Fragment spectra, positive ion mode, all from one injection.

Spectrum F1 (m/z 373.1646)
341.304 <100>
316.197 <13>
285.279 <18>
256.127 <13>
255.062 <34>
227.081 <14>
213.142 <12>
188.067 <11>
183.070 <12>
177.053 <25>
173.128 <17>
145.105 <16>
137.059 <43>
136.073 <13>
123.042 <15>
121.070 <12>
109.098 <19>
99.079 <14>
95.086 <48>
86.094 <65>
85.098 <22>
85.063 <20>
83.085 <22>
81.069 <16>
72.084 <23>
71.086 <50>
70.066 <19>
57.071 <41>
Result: Low-mass fragments fit 95.086 C7H11+, 83.085 C6H11+, 81.069 C6H9+, 71.086 C5H11+, 70.066 C4H8N+, 57.071 C4H9+. Possible markers: 70.066 (proline immonium). Retention 0.5 min.

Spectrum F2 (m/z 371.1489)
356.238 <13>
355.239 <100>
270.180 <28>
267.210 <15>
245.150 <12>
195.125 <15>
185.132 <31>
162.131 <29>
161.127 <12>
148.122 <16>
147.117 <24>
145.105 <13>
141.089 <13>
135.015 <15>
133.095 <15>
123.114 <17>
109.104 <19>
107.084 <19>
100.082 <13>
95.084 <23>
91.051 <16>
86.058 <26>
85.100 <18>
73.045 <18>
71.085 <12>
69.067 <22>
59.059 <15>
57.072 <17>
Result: Low-mass fragments fit 147.117 C11H15+, 71.085 C5H11+. Retention 1.5 min.

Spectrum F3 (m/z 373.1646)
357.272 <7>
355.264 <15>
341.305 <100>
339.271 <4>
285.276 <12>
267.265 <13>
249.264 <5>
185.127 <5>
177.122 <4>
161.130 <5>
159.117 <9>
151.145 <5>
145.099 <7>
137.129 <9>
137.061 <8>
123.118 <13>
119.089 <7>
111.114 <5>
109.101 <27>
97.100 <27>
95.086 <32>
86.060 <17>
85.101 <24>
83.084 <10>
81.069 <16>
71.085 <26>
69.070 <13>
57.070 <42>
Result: Low-mass fragments fit 159.117 C12H15+, 109.101 C8H13+, 86.060 C4H8NO+, 85.101 C6H13+, 81.069 C6H9+, 71.085 C5H11+, 69.070 C5H9+, 57.070 C4H9+. Retention 2.1 min.

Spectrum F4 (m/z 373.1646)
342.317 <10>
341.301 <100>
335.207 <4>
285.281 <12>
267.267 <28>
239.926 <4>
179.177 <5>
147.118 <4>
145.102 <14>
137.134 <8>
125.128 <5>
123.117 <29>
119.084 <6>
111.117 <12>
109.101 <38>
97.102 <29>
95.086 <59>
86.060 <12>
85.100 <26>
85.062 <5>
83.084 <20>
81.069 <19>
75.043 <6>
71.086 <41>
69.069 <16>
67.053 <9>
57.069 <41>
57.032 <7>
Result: Low-mass fragments fit 123.117 C9H15+, 119.084 C9H11+, 111.117 C8H15+, 109.101 C8H13+, 95.086 C7H11+, 86.060 C4H8NO+, 85.100 C6H13+, 81.069 C6H9+, 71.086 C5H11+, 69.069 C5H9+, 57.069 C4H9+. Retention 6.6 min.

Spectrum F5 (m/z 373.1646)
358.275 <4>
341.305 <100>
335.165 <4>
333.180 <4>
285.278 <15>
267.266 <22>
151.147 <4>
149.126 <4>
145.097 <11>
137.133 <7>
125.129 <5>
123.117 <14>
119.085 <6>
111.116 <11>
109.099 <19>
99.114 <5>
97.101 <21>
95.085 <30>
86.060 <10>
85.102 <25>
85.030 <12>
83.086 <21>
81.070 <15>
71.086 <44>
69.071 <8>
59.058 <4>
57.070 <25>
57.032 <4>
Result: Low-mass fragments fit 123.117 C9H15+, 119.085 C9H11+, 111.116 C8H15+, 97.101 C7H13+, 95.085 C7H11+, 86.060 C4H8NO+, 85.102 C6H13+, 83.086 C6H11+, 81.070 C6H9+, 71.086 C5H11+, 57.070 C4H9+. Retention 8.9 min.

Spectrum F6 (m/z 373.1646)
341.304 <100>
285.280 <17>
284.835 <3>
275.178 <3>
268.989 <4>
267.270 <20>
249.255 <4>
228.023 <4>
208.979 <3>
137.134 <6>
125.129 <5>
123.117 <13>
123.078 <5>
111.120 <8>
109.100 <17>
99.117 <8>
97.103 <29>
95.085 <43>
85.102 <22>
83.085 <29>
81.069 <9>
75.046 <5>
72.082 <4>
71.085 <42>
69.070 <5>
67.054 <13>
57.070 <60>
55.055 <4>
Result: Low-mass fragments fit 123.117 C9H15+, 109.100 C8H13+, 99.117 C7H15+, 95.085 C7H11+, 85.102 C6H13+, 83.085 C6H11+, 71.085 C5H11+, 67.054 C5H7+, 57.070 C4H9+. Retention 13.4 min.

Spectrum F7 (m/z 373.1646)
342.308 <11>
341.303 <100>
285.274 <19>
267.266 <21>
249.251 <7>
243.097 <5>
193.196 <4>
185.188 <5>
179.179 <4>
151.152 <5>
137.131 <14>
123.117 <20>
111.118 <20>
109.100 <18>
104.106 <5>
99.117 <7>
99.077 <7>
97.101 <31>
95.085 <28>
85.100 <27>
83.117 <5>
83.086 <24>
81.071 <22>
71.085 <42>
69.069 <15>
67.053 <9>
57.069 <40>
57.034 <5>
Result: Low-mass fragments fit 123.117 C9H15+, 109.100 C8H13+, 99.117 C7H15+, 97.101 C7H13+, 95.085 C7H11+, 85.100 C6H13+, 83.086 C6H11+, 71.085 C5H11+, 69.069 C5H9+, 57.069 C4H9+, 57.034 C3H5O+. Retention 15.7 min.

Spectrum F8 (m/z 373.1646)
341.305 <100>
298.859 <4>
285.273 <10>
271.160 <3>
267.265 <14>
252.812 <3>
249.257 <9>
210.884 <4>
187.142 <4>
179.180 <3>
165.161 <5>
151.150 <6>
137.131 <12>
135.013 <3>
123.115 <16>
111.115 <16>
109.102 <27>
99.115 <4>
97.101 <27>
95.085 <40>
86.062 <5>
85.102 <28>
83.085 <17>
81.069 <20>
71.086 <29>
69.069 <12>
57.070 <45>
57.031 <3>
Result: Low-mass fragments fit 97.101 C7H13+, 95.085 C7H11+, 85.102 C6H13+, 83.085 C6H11+, 81.069 C6H9+, 71.086 C5H11+, 69.069 C5H9+, 57.070 C4H9+. Retention 18.0 min.

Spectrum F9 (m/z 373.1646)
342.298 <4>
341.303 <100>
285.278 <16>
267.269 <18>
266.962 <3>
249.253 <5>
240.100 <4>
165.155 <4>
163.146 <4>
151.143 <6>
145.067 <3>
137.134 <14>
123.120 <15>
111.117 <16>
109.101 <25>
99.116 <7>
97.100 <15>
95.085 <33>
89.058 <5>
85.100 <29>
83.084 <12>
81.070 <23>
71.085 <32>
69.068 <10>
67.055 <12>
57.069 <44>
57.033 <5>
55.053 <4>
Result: Low-mass fragments fit 111.117 C8H15+, 109.101 C8H13+, 99.116 C7H15+, 97.100 C7H13+, 95.085 C7H11+, 85.100 C6H13+, 81.070 C6H9+, 71.085 C5H11+, 67.055 C5H7+, 57.069 C4H9+, 57.033 C3H5O+. Retention 22.4 min.

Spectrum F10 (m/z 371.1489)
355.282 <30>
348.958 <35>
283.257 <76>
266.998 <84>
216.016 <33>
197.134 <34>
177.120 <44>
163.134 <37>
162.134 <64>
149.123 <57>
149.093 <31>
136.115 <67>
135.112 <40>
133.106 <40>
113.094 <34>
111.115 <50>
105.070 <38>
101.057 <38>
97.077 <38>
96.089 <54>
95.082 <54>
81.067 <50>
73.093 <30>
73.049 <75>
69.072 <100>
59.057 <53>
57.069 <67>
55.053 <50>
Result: Low-mass fragments fit 135.112 C5H15N2O2+, 105.070 C8H9+, 57.069 C4H9+. Retention 24.0 min.

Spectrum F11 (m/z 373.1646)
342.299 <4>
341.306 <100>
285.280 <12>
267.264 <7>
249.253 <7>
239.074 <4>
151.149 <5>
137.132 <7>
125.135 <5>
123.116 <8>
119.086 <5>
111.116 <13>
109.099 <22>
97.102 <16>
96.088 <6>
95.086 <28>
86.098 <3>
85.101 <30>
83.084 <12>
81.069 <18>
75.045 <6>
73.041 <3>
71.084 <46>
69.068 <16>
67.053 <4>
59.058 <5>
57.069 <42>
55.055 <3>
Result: Low-mass fragments fit 137.132 C10H17+, 123.116 C9H15+, 111.116 C8H15+, 85.101 C6H13+, 83.084 C6H11+, 57.069 C4H9+. Retention 25.3 min.

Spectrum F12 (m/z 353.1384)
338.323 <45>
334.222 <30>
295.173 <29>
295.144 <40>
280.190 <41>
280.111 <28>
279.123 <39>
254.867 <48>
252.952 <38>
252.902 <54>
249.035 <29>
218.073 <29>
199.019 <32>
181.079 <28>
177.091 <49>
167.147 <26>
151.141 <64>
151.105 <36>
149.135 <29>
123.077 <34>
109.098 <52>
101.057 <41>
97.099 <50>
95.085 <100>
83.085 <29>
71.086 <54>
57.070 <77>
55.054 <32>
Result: Ion formula probably C21H21O5+. Much of the strong signal is not assigned to this ion. Retention 26.2 min.

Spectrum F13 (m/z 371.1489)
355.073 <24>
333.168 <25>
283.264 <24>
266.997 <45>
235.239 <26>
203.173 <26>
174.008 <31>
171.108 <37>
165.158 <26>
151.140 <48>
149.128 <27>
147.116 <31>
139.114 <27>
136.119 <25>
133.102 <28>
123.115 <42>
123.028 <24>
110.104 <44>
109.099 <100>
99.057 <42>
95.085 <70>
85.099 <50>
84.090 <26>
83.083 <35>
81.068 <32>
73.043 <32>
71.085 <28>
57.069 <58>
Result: Low-mass fragments fit 147.116 C11H15+, 133.102 C10H13+, 95.085 C7H11+, 71.085 C5H11+, 57.069 C4H9+. Retention 29.7 min.

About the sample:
Organism: Homo sapiens
Mass spectrometer: 6520 Quadrupole Time-of-Flight LC/MS
Study design: In vitro metabolism of curcumin by human liver microsomes, analysed by LC-MS to detect curcumin metabolites.
Preparation in this study: Curcumin incubated with human liver microsomes in vitro; analysed by LC-QTOF MS on an Agilent 6520.
Run details: treatment: curcumin; setting: in vitro incubation; material: human liver microsomes
Dataset: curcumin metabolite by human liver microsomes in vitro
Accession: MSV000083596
